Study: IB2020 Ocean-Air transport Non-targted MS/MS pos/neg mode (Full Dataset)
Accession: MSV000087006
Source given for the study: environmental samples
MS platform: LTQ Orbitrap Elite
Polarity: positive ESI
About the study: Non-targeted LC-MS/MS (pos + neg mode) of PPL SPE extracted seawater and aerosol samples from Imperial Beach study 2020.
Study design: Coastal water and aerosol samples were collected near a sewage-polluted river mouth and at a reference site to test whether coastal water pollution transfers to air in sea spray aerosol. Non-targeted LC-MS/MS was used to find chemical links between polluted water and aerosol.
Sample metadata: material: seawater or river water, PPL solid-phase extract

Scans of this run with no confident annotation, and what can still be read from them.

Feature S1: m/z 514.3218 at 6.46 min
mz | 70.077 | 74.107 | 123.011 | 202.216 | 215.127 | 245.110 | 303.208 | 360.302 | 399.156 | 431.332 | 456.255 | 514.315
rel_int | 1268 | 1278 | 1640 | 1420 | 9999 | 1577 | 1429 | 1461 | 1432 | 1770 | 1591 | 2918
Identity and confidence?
Likely formula C23H44O11 ([M+NH4]+, ion C23H48NO11+). A better scan would help confirm this.
Fragment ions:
514.315 = C23H48NO11+ (precursor)
215.127 = C11H19O4+
202.216 = C12H28NO+

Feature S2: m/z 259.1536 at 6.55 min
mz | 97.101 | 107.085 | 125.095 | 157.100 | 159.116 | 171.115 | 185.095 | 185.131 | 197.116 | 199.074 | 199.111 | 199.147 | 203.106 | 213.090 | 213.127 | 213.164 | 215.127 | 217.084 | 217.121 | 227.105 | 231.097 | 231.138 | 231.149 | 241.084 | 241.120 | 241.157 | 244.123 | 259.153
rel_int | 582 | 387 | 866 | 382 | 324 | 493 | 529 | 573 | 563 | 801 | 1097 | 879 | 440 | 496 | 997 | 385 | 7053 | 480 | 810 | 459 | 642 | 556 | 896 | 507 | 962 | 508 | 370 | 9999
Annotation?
Likely formula C13H22O5 ([M+H]+, ion C13H23O5+). A better scan would help confirm this.
Structure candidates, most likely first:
1,4,7-trioxacyclohexadecane-8,16-dione, O=C1CCCCCCCC(=O)OCCOCCO1 as [M+H]+ 44%
9-[2-(2-hydroxyethoxy)ethoxy]-9-oxononanoic acid, O=C(O)CCCCCCCC(=O)OCCOCCO as [M+H-H2O]+ 4%
bis(2-hydroxyethyl) nonanedioate, O=C(CCCCCCCC(=O)OCCO)OCCO as [M+H-H2O]+ 3%
none of these 49%
Fragment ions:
259.153 = C13H23O5+ (precursor)
215.127 = C11H19O4+ (C2H4O lost)
197.116 = C11H17O3+ (C2H6O2 lost)
159.116 = C12H15+ (CH8O5 lost)
157.100 = C12H13+ (CH10O5 lost)
125.095 = C8H13O+ (C5H10O4 lost)
107.085 = C8H11+ (C5H12O5 lost)
97.101 = C7H13+ (C6H10O5 lost)

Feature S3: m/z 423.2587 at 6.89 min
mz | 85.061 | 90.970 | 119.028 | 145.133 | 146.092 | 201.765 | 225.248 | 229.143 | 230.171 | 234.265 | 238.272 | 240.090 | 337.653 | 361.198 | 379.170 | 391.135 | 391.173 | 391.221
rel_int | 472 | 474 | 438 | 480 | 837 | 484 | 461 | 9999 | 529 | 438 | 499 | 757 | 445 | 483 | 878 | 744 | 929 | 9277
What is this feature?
Likely formula C20H38O9 ([M+H]+, ion C20H39O9+). A better scan would help confirm this.
Structure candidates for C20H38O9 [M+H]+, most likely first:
O=C(O)CCCCCCCCC(=O)OCCOCCOCCOCCOCCO 32%
none of these 68%
Fragment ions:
229.143 = C12H21O4+ (C8H18O5 lost)

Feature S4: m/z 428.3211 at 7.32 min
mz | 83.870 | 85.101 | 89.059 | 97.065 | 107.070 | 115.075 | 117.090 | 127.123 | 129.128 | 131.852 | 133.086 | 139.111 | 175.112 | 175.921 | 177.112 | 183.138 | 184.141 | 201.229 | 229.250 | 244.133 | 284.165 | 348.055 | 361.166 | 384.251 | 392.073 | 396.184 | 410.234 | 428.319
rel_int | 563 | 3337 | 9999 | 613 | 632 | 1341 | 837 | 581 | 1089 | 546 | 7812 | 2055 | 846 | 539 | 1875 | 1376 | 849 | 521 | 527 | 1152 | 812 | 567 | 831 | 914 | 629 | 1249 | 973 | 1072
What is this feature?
Likely formula C20H42O8 ([M+NH4]+, ion C20H46NO8+). A better scan would help confirm this.
Structure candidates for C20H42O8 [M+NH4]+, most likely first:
CCCCCCOCCOCCOCCOCCOCCOCCOCCO 43%
CCC(C)CCOCCOCCOCCOCCOCCOCCOCCO 11%
none of these 46%
Fragment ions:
428.319 = C20H46NO8+ (precursor)
177.112 = C8H17O4+
139.111 = C9H15O+
133.086 = C6H13O3+
129.128 = C8H17O+
117.090 = C6H13O2+
115.075 = C6H11O2+
107.070 = C4H11O3+
97.065 = C6H9O+
89.059 = C4H9O2+
85.101 = C6H13+

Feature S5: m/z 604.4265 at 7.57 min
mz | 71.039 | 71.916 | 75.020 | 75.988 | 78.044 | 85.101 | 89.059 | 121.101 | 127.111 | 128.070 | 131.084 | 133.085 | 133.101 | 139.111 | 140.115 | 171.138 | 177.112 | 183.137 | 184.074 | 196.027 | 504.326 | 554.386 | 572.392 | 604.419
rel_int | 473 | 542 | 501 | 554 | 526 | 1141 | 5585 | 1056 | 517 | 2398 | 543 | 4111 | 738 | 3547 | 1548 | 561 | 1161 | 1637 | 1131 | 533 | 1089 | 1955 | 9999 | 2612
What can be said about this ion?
Composition C28H62NO12+; not identified further. A better scan would help confirm this.
Fragment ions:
604.419 = C28H62NO12+ (precursor)
554.386 = C27H56NO10+ (CH6O2 lost)
184.074 = C12H10NO+
183.137 = C11H19O2+
171.138 = C10H19O2+
139.111 = C9H15O+
133.101 = C10H13+
133.085 = C6H13O3+
131.084 = C10H11+
127.111 = C8H15O+
121.101 = C9H13+
89.059 = C4H9O2+
85.101 = C6H13+

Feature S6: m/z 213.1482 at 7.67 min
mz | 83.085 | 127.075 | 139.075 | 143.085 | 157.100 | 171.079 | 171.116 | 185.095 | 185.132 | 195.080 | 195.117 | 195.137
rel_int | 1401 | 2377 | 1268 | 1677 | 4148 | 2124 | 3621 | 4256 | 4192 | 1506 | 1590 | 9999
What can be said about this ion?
Likely formula C12H20O3 ([M+H]+, ion C12H21O3+).

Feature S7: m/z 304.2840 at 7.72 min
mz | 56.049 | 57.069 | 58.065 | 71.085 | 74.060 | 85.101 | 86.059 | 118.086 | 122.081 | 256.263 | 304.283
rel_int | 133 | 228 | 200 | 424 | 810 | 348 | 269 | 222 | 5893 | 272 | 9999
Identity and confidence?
[M+H]+ of C17H37NO3; a weak lead is N,N-bis(2-hydroxyethyl)tridecan-1-amine oxide, CCCCCCCCCCCCC[N+]([O-])(CCO)CCO or something close to it.
Structure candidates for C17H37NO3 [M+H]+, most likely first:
N,N-bis(2-hydroxyethyl)tridecan-1-amine oxide, CCCCCCCCCCCCC[N+]([O-])(CCO)CCO 51%
CCCCCCCCCCCC(C)[N+]([O-])(CCO)CCO (in silico) 3%
none of these 46%
Fragment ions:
304.283 = C17H38NO3+ (precursor)
256.263 = C16H34NO+ (CH4O2 lost)
122.081 = C4H12NO3+ (C13H26 lost)
86.059 = C4H8NO+
85.101 = C6H13+
74.060 = C3H8NO+
71.085 = C5H11+

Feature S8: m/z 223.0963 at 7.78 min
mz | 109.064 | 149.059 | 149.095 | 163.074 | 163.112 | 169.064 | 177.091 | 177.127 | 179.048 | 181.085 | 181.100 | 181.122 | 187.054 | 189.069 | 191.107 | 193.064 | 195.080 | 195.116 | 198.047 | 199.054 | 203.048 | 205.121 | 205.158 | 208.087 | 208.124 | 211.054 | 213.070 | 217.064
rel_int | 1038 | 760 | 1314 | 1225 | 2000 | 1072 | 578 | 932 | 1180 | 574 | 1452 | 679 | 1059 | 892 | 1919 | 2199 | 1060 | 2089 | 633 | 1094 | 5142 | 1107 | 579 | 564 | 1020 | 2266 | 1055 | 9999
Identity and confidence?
Composition C12H15O4+; not identified further. A better scan would help confirm this.

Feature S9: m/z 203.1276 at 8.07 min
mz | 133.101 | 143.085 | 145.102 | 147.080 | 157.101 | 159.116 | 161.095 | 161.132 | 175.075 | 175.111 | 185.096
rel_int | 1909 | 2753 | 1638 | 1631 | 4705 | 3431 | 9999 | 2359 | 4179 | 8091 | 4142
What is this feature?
Composition C10H19O4+; not identified further. May be an in-source fragment.

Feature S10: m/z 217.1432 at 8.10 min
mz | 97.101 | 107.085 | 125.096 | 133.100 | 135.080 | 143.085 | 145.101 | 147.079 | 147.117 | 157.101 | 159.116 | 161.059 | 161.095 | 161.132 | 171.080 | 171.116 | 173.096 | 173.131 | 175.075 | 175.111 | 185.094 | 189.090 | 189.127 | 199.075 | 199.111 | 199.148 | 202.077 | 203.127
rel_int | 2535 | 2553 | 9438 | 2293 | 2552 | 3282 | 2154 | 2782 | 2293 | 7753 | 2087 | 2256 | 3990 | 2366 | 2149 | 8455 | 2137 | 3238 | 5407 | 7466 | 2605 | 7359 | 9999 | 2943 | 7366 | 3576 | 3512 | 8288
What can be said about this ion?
Likely formula C11H20O4 ([M+H]+, ion C11H21O4+).

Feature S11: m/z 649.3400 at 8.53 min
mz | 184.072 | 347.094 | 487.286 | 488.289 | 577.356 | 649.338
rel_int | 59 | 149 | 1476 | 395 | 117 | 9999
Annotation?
Likely formula C29H54O14 ([M+Na]+, ion C29H54NaO14+). Likely class: Glycerolipids.
Fragment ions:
649.338 = C29H54NaO14+ (precursor)
487.286 = C23H44NaO9+ (C6H10O5 lost)
347.094 = C12H20NaO10+

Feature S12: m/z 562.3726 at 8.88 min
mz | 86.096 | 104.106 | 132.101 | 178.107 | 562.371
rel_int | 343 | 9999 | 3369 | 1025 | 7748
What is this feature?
[M+H]+ of C32H51NO7; a weak lead is LDGCC 22:6, CCC=CCC=CCC=CCC=CCC=CCC=CCCC(=O)OCC(O)COC(OCC[N+](C)(C)C)C(=O)[O-] or something close to it.
Structure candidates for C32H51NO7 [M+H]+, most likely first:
LDGCC 22:6, CCC=CCC=CCC=CCC=CCC=CCC=CCCC(=O)OCC(O)COC(OCC[N+](C)(C)C)C(=O)[O-] 66%
CCC=CCC=CCC=CCC=CCC=CCC=CCCC(=O)OC(CO)COC(OCC[N+](C)(C)C)C(=O)[O-] (in silico) 3%
none of these 31%
Fragment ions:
562.371 = C32H52NO7+ (precursor)
178.107 = C7H16NO4+
132.101 = C6H14NO2+
104.106 = C5H14NO+

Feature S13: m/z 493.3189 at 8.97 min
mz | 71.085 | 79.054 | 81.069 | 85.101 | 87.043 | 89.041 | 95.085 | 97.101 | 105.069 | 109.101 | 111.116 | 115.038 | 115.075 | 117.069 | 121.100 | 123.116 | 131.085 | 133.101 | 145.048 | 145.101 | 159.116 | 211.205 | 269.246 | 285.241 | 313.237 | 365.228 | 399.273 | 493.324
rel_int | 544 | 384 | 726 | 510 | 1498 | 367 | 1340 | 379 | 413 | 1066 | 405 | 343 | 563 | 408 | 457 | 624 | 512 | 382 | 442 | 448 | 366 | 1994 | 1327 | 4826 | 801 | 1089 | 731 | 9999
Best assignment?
Fragments with one fitting formula: 159.116 C12H15+, 133.101 C10H13+, 131.085 C10H11+, 123.116 C9H15+, 121.100 C9H13+, 117.069 C9H9+, 115.075 C6H11O2+, 115.038 C5H7O3+, 111.116 C8H15+, 109.101 C8H13+, 105.069 C8H9+, 97.101 C7H13+, 95.085 C7H11+, 87.043 C4H7O2+, 85.101 C6H13+, 81.069 C6H9+, 79.054 C6H7+, 71.085 C5H11+. Tentative formulas, best first: C25H49O7S+ 0.31. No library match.

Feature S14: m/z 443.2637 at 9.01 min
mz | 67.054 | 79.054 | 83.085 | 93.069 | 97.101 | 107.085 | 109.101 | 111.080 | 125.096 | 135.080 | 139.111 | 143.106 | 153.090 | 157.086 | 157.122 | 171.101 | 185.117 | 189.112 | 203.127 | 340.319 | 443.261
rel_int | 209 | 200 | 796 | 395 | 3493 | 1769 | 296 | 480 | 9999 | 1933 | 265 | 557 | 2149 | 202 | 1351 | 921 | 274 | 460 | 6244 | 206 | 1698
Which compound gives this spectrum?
Likely formula C23H38O8 ([M+H]+, ion C23H39O8+).
Fragment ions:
443.261 = C23H39O8+ (precursor)
203.127 = C10H19O4+
189.112 = C9H17O4+
171.101 = C9H15O3+
157.122 = C9H17O2+
153.090 = C9H13O2+
143.106 = C8H15O2+
135.080 = C9H11O+
125.096 = C8H13O+
111.080 = C7H11O+
107.085 = C8H11+
97.101 = C7H13+
83.085 = C6H11+

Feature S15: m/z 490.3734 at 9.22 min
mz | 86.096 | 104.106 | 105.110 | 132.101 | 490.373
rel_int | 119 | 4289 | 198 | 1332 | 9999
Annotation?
Likely LDGCC 16:0, CCCCCCCCCCCCCCCC(=O)OCC(O)COC(OCC[N+](C)(C)C)C(=O)[O-] or a close isomer (C26H51NO7, [M+H]+).
Structure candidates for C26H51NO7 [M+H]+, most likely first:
LDGCC 16:0, CCCCCCCCCCCCCCCC(=O)OCC(O)COC(OCC[N+](C)(C)C)C(=O)[O-] 84%
none of these 16%
Fragment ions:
490.373 = C26H52NO7+ (precursor)
132.101 = C6H14NO2+
104.106 = C5H14NO+

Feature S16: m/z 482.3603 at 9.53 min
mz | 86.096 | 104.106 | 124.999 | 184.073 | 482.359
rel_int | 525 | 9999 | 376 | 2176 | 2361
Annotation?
Likely the lipid LPC O-16:0 (C24H52NO6P, [M+H]+).
Fragment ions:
482.359 = C24H53NO6P+ (precursor)
184.073 = C5H15NO4P+
104.106 = C5H14NO+
86.096 = C5H12N+

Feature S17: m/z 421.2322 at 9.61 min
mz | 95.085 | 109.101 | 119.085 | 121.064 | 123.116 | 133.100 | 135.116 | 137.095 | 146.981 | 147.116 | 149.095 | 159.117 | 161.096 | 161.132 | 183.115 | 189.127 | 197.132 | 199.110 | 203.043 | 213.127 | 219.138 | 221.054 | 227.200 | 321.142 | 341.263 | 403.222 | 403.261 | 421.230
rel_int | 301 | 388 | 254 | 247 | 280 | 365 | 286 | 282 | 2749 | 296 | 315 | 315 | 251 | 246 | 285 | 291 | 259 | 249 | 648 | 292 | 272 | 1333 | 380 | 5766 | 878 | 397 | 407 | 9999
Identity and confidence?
Likely Tri(butoxyethyl)phosphate, CCCCOCCOP(=O)(OCCOCCCC)OCCOCCCC or a close isomer (C18H39O7P, [M+Na]+). Likely class: Organic phosphoric acids and derivatives.
Structure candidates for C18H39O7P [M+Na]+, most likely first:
Tri(butoxyethyl)phosphate, CCCCOCCOP(=O)(OCCOCCCC)OCCOCCCC 44%
tris(6-hydroxyhexyl) phosphate, O=P(OCCCCCCO)(OCCCCCCO)OCCCCCCO 12%
tris[2-(2-methylpropoxy)ethyl] phosphate, CC(C)COCCOP(=O)(OCCOCC(C)C)OCCOCC(C)C 7%
none of these 37%
Fragment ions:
421.230 = C18H39NaO7P+ (precursor)
321.142 = C12H27NaO6P+ (C6H12O lost)
227.200 = C14H27O2+ (C4H12NaO5P lost)
221.054 = C6H15NaO5P+
219.138 = C14H19O2+
203.043 = C6H13NaO4P+
199.110 = C14H15O+
197.132 = C15H17+
189.127 = C13H17O+
183.115 = C14H15+
161.132 = C12H17+
161.096 = C11H13O+
159.117 = C12H15+
149.095 = C10H13O+
147.116 = C11H15+
146.981 = C2H5NaO4P+
137.095 = C9H13O+
135.116 = C10H15+
133.100 = C10H13+
123.116 = C9H15+
121.064 = C8H9O+
119.085 = C9H11+
109.101 = C8H13+
95.085 = C7H11+

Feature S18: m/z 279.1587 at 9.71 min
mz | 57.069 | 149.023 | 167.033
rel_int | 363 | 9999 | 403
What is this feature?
[M+H]+ of C16H22O4; a weak lead is Dibutyl phthalate, CCCCOC(=O)c1ccccc1C(=O)OCCCC or something close to it.
Structure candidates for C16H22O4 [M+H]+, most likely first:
Dibutyl phthalate, CCCCOC(=O)c1ccccc1C(=O)OCCCC 50%
Diisobutyl phthalate, CC(C)COC(=O)c1ccccc1C(=O)OCC(C)C 17%
none of these 33%
Fragment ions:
167.033 = C8H7O4+ (C8H16 lost)
149.023 = C8H5O3+ (C8H18O lost)

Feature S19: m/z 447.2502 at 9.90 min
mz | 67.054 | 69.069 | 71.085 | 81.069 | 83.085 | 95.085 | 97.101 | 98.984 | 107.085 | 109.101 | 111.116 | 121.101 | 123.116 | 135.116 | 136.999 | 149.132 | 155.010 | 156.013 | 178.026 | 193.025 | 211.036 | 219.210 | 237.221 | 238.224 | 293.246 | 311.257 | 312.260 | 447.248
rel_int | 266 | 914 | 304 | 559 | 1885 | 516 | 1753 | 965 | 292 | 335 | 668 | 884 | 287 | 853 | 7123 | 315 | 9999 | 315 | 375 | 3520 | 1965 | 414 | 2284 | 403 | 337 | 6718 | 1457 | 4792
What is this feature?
Ion formula probably C22H40O7P+. Likely class: Glycerophospholipids.
Fragment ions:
447.248 = C22H40O7P+ (precursor)
311.257 = C19H35O3+ (C3H5O4P lost)
237.221 = C16H29O+
219.210 = C16H27+
211.036 = C6H12O6P+
193.025 = C6H10O5P+
155.010 = C3H8O5P+
136.999 = C3H6O4P+
135.116 = C10H15+
121.101 = C9H13+
111.116 = C8H15+
98.984 = H4O4P+
97.101 = C7H13+
95.085 = C7H11+
83.085 = C6H11+
81.069 = C6H9+
69.069 = C5H9+
